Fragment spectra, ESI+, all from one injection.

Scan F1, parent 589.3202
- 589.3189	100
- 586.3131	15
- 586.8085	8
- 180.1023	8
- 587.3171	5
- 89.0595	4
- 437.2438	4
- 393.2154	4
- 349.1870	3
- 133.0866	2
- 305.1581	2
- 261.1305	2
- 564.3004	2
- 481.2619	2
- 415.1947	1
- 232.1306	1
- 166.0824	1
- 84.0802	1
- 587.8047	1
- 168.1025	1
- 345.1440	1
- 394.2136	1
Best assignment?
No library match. No formula scored well. Fragments with one fitting formula: 89.0595 C4H9O2+, 84.0802 C5H10N+. Possible markers: 89.0595 (polyethylene glycol unit). Retention time: 226 s.

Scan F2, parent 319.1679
- 148.0764	100 <C9H10NO+>
- 166.0870	52 <C9H12NO2+>
- 194.0827	49
- 134.0613	15
- 135.0669	13
- 214.1180	12
- 149.0832	12
- 176.0718	11 <C10H10NO2+>
- 106.0634	10
- 124.0751	9 <C7H10NO+>
- 157.1013	7 <C12H13+>
- 164.0731	7
- 91.0540	7 <C7H7+>
- 167.0884	7
- 301.1561	6 <C17H21N2O3+ (loss of H2O)>
- 259.1425	6 <C15H19N2O2+ (loss of C2H4O2)>
- 231.1464	6
- 120.0802	6 <C8H10N+>
- 150.0973	5
- 216.1038	5
- 84.0799	5 <C5H10N+>
- 98.0070	5
What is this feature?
C17H23N2O4+; most likely C17H22N2O4 as [M+H]+. No structure assigned. (p = 0.85). Retention time: 228 s.

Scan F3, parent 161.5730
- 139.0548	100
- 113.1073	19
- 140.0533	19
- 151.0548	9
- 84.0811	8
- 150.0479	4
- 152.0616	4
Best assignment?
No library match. No formula scored well. Retention time: 230 s.

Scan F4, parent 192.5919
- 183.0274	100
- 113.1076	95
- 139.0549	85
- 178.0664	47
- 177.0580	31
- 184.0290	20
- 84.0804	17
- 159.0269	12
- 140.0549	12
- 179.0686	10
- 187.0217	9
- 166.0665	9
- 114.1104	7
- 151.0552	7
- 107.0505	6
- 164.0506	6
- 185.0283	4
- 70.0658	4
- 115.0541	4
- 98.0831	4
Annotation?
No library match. No formula scored well. Retention time: 231 s.

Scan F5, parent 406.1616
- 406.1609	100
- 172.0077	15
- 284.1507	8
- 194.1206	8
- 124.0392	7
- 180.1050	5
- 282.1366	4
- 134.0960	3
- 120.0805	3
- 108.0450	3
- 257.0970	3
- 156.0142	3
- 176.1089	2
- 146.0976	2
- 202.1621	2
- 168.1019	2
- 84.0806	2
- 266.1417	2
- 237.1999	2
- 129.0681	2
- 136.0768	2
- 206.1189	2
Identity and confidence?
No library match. Tentative formulas, best first: C20H28N3O2S2+, score 0.16. Fragments with one fitting formula: 120.0805 C8H10N+, 84.0806 C5H10N+. Possible markers: 120.0805 (phenylalanine immonium). Retention time: 232 s.

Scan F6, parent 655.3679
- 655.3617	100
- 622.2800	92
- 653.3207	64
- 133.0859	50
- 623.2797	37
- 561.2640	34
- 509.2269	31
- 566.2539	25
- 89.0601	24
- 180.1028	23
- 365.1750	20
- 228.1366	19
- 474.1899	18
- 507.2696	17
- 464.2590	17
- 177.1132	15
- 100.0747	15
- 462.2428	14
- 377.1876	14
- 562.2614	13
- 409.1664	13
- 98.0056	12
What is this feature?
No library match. No formula scored well. Fragments with one fitting formula: 89.0601 C4H9O2+. Possible markers: 89.0601 (polyethylene glycol unit). Retention time: 236 s.

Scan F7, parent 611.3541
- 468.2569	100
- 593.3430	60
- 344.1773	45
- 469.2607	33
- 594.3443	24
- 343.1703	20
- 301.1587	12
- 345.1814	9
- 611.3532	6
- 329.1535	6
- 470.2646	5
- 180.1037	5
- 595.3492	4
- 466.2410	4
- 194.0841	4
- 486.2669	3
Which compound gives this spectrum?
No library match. No formula scored well. Precursor loses H2O to 593.3430. Retention time: 237 s.

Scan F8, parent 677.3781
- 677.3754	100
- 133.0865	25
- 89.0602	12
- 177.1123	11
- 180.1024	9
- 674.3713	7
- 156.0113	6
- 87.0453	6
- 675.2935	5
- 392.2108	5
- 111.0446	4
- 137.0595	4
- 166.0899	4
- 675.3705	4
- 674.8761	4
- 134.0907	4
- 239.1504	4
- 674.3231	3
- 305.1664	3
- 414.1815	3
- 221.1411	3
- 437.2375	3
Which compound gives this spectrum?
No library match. No formula scored well. Fragments with one fitting formula: 89.0602 C4H9O2+, 87.0453 C4H7O2+. Possible markers: 89.0602 (polyethylene glycol unit). Retention time: 237 s.

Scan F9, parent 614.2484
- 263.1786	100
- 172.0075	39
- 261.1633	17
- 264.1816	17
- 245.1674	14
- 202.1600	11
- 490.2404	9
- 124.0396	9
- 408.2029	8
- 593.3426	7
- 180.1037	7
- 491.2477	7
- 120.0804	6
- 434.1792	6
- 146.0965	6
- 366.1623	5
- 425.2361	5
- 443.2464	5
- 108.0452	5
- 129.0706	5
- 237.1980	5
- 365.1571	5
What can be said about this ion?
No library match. No formula scored well. Fragments with one fitting formula: 146.0965 C10H12N+, 129.0706 C10H9+, 120.0804 C8H10N+, 108.0452 C6H6NO+. Retention time: 245 s.

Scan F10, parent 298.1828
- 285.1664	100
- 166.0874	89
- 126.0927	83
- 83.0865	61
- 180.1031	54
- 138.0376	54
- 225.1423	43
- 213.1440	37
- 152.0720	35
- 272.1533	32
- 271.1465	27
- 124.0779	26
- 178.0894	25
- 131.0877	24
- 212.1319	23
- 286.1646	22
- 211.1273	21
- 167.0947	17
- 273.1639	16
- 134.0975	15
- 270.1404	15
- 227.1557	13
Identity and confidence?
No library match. No formula scored well. Fragments with one fitting formula: 83.0865 C6H11+. Retention time: 248 s.

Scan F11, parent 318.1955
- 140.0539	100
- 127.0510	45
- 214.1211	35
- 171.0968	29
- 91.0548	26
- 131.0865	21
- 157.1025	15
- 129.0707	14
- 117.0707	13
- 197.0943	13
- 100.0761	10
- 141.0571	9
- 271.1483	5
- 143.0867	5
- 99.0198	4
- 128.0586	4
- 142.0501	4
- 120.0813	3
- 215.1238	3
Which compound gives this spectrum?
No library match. No formula scored well. Fragments with one fitting formula: 131.0865 C10H11+, 129.0707 C10H9+, 117.0707 C9H9+, 91.0548 C7H7+. Possible markers: 91.0548 (benzyl or tropylium). Retention time: 249 s.

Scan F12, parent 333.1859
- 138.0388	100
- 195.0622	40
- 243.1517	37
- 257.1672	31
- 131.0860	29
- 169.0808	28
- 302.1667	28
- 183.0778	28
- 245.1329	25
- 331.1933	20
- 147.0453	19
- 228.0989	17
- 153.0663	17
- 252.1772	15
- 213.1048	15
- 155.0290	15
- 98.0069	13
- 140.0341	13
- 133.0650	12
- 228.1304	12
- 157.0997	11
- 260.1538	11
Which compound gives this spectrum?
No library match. No formula scored well. Fragments with one fitting formula: 131.0860 C10H11+. Retention time: 250 s.

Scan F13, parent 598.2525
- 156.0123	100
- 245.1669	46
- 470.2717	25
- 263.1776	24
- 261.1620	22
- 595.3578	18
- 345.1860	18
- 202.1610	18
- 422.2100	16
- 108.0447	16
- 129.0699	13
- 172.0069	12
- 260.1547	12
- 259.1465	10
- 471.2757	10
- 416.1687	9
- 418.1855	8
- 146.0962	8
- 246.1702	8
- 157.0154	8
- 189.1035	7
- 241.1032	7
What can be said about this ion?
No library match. No formula scored well. Fragments with one fitting formula: 146.0962 C10H12N+, 129.0699 C10H9+. Retention time: 253 s.

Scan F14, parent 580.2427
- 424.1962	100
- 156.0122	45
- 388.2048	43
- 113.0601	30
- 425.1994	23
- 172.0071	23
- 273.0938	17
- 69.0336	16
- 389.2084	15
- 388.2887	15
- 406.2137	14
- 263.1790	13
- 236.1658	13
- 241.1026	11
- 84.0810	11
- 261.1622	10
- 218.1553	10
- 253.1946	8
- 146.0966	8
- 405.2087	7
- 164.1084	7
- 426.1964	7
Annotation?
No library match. No formula scored well. Fragments with one fitting formula: 146.0966 C10H12N+, 84.0810 C5H10N+. Retention time: 253 s.

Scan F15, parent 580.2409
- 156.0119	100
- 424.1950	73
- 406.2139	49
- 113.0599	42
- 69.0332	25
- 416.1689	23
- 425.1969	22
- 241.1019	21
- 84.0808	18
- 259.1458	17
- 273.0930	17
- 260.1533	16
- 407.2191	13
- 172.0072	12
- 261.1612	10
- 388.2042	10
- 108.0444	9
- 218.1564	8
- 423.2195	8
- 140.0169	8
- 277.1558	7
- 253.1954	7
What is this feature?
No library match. No formula scored well. Fragments with one fitting formula: 84.0808 C5H10N+. Possible markers: 84.0808 (lysine or pipecolate immonium). Retention time: 254 s.

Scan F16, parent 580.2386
- 156.0116	100 <C6H6NO2S+>
- 406.2135	87
- 260.1527	48
- 416.1676	47
- 259.1459	45
- 84.0800	45 <C5H10N+>
- 407.2174	31
- 129.0549	25 <C6H9O3+>
- 140.0157	25 <C6H6NOS+>
- 261.1598	16 <C15H21N2O2+>
- 277.1555	15
- 424.1946	14
- 417.1704	13
- 243.1506	13
- 423.2171	12
- 147.0651	11 <C6H11O4+>
- 108.0450	11 <C6H6NO+>
- 180.1012	10 <C10H14NO2+>
- 405.2085	10
- 157.0138	9
- 562.2269	8
- 146.0965	8 <C10H12N+>
Which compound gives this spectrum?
Ion formula probably C27H38N3O9S+. (p = 0.55). Retention time: 256 s.
Candidates for C27H37N3O9S [M+H]+, with the chance of each: 0.15 CC(C)(O)CN(CC(O)C(Cc1ccccc1)NC(=O)OC1COC2OCC(O)C12)S(=O)(=O)c1ccc(N)cc1 (in silico); 0.85 something else

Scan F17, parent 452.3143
- 452.3145	100 <precursor>
- 110.0709	49 <C5H8N3+>
- 156.0769	35 <C6H10N3O2+>
- 406.3112	32
- 156.0104	13
- 168.1036	10
- 407.3161	9
- 180.1022	7 <C10H14NO2+>
- 166.0862	6 <C9H12NO2+>
- 98.0042	6
- 275.0376	6
- 283.2029	5 <C15H27N2O3+>
- 159.1141	5
- 157.0816	5
- 277.0369	5
- 83.0850	5 <C6H11+>
- 450.2335	5
- 149.1289	4 <C6H17N2O2+>
- 150.0954	4
- 160.9739	4
- 82.0662	4 <C5H8N+>
- 159.9785	4
Which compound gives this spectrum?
C24H42N3O5+; most likely C24H41N3O5 as [M+H]+. No structure assigned. Likely class: Carboxylic acids and derivatives. This scan alone may not settle the call. (p = 0.89). Retention time: 260 s.
Candidates for C24H41N3O5 [M+H]+, with the chance of each: 0.11 O=C(O)CCCCCCCCCCCCCCCCC(=O)NC(Cc1cnc[nH]1)C(=O)O (in silico); 0.04 O=C(CCCCCCCC1OC1CCCCCCCCO)NC(Cc1cnc[nH]1)C(=O)O (in silico); 0.85 something else

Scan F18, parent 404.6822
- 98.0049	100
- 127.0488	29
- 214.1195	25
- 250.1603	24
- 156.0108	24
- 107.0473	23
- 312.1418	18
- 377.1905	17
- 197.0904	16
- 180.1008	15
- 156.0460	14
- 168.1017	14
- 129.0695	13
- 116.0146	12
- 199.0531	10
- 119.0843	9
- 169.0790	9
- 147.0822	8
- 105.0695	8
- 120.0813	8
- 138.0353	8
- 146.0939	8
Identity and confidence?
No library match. No formula scored well. Fragments with one fitting formula: 129.0695 C10H9+, 120.0813 C8H10N+, 105.0695 C8H9+. Retention time: 260 s.

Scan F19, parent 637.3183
- 606.2753	100 <C32H40N5O5S+ (loss of CH5N)>
- 637.3176	59 <precursor>
- 607.2784	41
- 98.0047	31 <C4H4NS+ (piece *Cc1cncs1)>
- 550.2493	26 <C29H36N5O4S+ (loss of C4H9NO)>
- 545.2590	24 <C31H37N4O3S+ (loss of C2H8N2O2)>
- 493.2274	23
- 228.1332	20 <C10H18N3O3+ (piece *C(=O)C(CCN1CCOCC1)NC(=O)NC)>
- 448.2596	19
- 580.2959	19 <C31H42N5O4S+ (loss of C2H3NO)>
- 491.2660	17
- 349.1729	15
- 562.2850	15 <C31H40N5O3S+ (loss of C2H5NO2)>
- 100.0746	14 <C5H10NO+ methylene-morpholinium>
- 446.2440	13
- 519.2065	13 <C28H31N4O4S+>
- 608.2767	11
- 551.2514	9
- 546.2617	9
- 361.1902	8
- 463.2708	8
- 214.1176	8 <C9H16N3O3+>
Annotation?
Likely CNC(=O)NC(CCN1CCOCC1)C(=O)NC(CCC(Cc1ccccc1)NC(=O)OCc1cncs1)Cc1ccccc1 (C33H44N6O5S, [M+H]+). Likely class: Carboxylic acids and derivatives. (p = 0.79). Retention time: 263 s.
Candidates for C33H44N6O5S [M+H]+, with the chance of each: 0.79 CNC(=O)NC(CCN1CCOCC1)C(=O)NC(CCC(Cc1ccccc1)NC(=O)OCc1cncs1)Cc1ccccc1; 0.21 something else

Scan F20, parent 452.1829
- 202.1568	100
- 206.1149	62
- 120.0783	35
- 156.0094	33
- 279.2028	32
- 180.1000	28
- 129.0682	24
- 172.0050	22 <C6H6NO3S+>
- 203.1608	20
- 449.3056	18
- 108.0430	17 <C6H6NO+>
- 124.0354	16
- 146.0947	15
- 448.2543	14
- 91.0541	12 <C7H7+>
- 207.1186	11
- 450.3060	10
- 96.0444	10 <C5H6NO+>
- 261.1927	9
- 162.0876	7 <C5H12N3O3+>
- 98.0063	7 <C4H4NS+>
- 218.1537	7 <C14H20NO+>
Which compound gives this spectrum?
Ion formula probably C21H30N3O6S+. This scan alone may not settle the call. (p = 0.54). Retention time: 276 s.

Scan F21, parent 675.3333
- 588.2640	100 <C32H38N5O4S+ (loss of C4H9NO)>
- 675.3329	89 <precursor>
- 266.1490	52 <C13H20N3O3+>
- 589.2677	43
- 196.1069	33 <C9H14N3O2+>
- 100.0738	28
- 473.2550	15
- 153.0646	14
- 251.1747	14 <C14H23N2O2+>
- 151.0860	13 <C8H11N2O+>
- 590.2678	13
- 180.1008	12 <C10H14NO2+>
- 169.0970	12 <C8H13N2O2+>
- 270.0421	11
- 349.1743	10
- 506.2323	10
- 113.0575	9
- 252.1760	9
- 293.1078	8
- 393.1598	8
- 447.2735	8
- 98.0032	7
What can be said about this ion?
Ion formula probably C36H47N6O5S+. (p = 0.66). Retention time: 279 s.
Candidates for C36H48N6O6S [M+H-H2O]+, with the chance of each: 0.30 O=C(NC(CCC(Cc1ccccc1)NC(=O)C(CCN1CCOCC1)NC(=O)N1CCOCC1)Cc1ccccc1)OCc1cncs1; 0.70 something else

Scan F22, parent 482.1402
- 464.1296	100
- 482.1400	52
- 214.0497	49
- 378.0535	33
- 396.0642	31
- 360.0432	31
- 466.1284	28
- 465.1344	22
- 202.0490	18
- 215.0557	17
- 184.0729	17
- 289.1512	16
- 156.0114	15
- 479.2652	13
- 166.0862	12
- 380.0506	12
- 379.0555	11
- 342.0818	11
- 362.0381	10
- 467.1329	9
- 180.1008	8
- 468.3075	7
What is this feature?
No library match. Tentative formulas, best first: C20H24N3O11+, score 0.48; C26H22F2NO6+, score 0.17. Precursor loses H2O to 464.1296. Retention time: 281 s.

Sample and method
Organism: Homo sapiens
MS platform: maXis
Preparation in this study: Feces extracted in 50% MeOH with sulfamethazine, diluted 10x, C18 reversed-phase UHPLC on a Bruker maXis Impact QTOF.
Extract: 50% methanol
Clinical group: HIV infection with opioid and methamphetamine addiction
Treatment: no buffer
Material: feces
Method: C18 RP-UHPLC, Bruker maXis Impact
Study: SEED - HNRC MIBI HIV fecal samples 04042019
Keywords: CMI, SEED, HIV, fecal, Human
